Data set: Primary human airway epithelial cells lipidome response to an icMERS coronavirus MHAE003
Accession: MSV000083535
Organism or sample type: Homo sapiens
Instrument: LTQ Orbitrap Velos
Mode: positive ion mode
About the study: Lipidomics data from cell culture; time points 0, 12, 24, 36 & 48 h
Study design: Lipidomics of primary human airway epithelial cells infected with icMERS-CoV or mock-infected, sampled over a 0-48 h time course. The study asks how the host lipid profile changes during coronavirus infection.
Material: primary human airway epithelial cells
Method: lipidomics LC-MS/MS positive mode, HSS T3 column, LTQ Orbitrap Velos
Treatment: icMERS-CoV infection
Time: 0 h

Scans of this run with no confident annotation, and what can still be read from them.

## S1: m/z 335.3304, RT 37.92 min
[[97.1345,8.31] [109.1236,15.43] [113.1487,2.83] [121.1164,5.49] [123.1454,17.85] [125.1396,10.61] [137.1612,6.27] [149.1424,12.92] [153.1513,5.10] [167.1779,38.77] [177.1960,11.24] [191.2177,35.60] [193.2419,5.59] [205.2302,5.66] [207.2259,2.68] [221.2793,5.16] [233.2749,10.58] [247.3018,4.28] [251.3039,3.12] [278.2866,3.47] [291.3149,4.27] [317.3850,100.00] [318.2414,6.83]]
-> Ion formula C23H43O+; adduct and structure open. This scan alone may not settle the call. Some main peaks are unassigned, so the spectrum may be mixed.

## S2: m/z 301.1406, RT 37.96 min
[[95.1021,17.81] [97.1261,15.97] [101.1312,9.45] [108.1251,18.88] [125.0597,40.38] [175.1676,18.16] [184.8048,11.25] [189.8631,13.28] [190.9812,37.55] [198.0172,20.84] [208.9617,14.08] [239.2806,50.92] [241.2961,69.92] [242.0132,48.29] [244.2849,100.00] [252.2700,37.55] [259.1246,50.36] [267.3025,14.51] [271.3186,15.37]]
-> Ion formula probably C16H22NaO4+. This scan alone may not settle the call. Some main peaks are unassigned, so the spectrum may be mixed.

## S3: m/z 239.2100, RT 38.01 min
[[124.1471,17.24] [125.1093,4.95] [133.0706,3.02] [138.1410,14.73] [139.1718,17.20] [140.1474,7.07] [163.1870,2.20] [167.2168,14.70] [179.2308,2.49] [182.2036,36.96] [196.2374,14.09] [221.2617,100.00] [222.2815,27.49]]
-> Ion formula C14H27N2O+; adduct and structure open. This scan alone may not settle the call. Some main peaks are unassigned, so the spectrum may be mixed.

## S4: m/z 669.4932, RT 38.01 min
[[146.9816,16.70] [C2H5NaO4P+] [446.4347,2.54] [464.4462,2.79] [486.4274,100.00] [610.4198,49.39] [C32H62NNaO6P+] [669.4919,4.37] [precursor]]
-> Tentatively the lipid SM 30:1;O2 (C35H71N2O6P, [M+Na]+).

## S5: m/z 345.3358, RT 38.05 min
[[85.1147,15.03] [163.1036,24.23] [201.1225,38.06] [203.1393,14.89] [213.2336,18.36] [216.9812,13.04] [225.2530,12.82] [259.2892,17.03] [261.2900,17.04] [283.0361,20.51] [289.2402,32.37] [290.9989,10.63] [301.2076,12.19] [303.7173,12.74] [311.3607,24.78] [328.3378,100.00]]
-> Ion formula probably C21H45O3+. Some main peaks are unassigned, so the spectrum may be mixed.

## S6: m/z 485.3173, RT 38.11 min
[[373.1925,12.43] [C22H30O3P+] [429.2547,100.00] [C26H38O3P+] [485.3176,15.62] [precursor]]
-> Ion formula probably C30H46O3P+.

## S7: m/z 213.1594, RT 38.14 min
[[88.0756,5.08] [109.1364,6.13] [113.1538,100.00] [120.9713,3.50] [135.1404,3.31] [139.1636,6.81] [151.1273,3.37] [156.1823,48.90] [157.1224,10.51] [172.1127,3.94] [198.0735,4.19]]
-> Ion formula probably C11H21N2O2+. Some main peaks are unassigned, so the spectrum may be mixed.

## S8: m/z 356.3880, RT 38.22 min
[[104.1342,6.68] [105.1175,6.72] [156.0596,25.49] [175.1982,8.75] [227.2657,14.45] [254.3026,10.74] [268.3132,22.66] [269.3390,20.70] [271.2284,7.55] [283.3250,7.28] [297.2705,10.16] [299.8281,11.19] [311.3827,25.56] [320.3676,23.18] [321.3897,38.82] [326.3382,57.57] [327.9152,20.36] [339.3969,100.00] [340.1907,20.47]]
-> Ion formula probably C23H50NO+. This scan alone may not settle the call. Some main peaks are unassigned, so the spectrum may be mixed.

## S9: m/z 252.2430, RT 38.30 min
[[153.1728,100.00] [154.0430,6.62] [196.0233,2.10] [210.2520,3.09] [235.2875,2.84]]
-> Ion formula C15H30N3+; adduct and structure open. This scan alone may not settle the call. Some main peaks are unassigned, so the spectrum may be mixed.

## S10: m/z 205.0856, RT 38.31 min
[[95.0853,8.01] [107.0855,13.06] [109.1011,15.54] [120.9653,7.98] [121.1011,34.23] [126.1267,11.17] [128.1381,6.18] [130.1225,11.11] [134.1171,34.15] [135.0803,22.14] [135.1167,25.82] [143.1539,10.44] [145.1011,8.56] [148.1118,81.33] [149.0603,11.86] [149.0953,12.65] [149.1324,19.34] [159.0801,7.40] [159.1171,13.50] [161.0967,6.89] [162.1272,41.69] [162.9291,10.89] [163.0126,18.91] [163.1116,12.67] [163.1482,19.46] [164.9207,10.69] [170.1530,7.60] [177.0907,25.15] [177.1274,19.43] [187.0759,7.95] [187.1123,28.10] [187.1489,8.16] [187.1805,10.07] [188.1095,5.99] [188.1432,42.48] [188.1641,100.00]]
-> Ion formula probably C12H13O3+. This scan alone may not settle the call.

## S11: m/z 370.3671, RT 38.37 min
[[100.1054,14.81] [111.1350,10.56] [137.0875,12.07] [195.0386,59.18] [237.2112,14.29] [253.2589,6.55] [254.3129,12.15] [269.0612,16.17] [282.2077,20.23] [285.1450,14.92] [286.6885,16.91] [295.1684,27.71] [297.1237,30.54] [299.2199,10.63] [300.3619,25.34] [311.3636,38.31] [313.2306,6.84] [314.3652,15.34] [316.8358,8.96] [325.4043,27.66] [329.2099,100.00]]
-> Ion formula probably C23H48NO2+. This scan alone may not settle the call. Some main peaks are unassigned, so the spectrum may be mixed.

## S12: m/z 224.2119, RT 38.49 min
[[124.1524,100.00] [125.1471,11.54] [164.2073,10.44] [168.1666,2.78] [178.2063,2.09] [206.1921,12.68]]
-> Ion formula C13H26N3+; adduct and structure open. This scan alone may not settle the call. Some main peaks are unassigned, so the spectrum may be mixed.

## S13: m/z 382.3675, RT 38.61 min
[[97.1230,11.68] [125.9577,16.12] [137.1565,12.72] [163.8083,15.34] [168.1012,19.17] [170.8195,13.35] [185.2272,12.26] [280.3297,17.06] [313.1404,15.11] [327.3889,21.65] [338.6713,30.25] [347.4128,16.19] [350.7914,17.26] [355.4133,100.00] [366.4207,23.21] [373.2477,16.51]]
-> Ion formula C24H48NO2+; adduct and structure open. This scan alone may not settle the call. Some main peaks are unassigned, so the spectrum may be mixed.

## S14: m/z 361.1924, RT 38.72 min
[[249.0671,21.33] [C13H14O3P+] [305.1298,80.22] [C17H22O3P+] [361.1920,100.00] [precursor]]
-> Ion formula probably C21H30O3P+. Class: Benzene and substituted derivatives.
Possible structures for C21H29O3P [M+H]+ (probability): CC(C)(C)c1ccc(OP(C)(=O)Oc2ccc(C(C)(C)C)cc2)cc1 (19%); CC(C)(C)c1ccccc1OP(C)(=O)Oc1ccccc1C(C)(C)C (in silico) (3%); other (78%)

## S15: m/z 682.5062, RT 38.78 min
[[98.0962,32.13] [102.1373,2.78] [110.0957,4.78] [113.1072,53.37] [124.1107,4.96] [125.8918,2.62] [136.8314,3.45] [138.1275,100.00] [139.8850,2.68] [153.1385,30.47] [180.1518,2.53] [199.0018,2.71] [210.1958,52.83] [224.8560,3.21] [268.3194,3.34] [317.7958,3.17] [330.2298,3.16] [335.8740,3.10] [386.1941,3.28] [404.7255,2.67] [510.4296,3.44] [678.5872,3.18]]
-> Low-mass fragments fit 153.1385 C9H17N2+, 138.1275 C9H16N+, 113.1072 C6H13N2+, 98.0962 C6H12N+. No formula scored well. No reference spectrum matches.

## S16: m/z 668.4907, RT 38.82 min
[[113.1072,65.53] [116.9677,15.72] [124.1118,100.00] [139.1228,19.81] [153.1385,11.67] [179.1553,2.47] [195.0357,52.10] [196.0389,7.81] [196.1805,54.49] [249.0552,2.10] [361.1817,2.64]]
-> Low-mass fragments fit 153.1385 C9H17N2+, 139.1228 C8H15N2+, 124.1118 C8H14N+, 113.1072 C6H13N2+. No formula scored well. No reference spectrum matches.
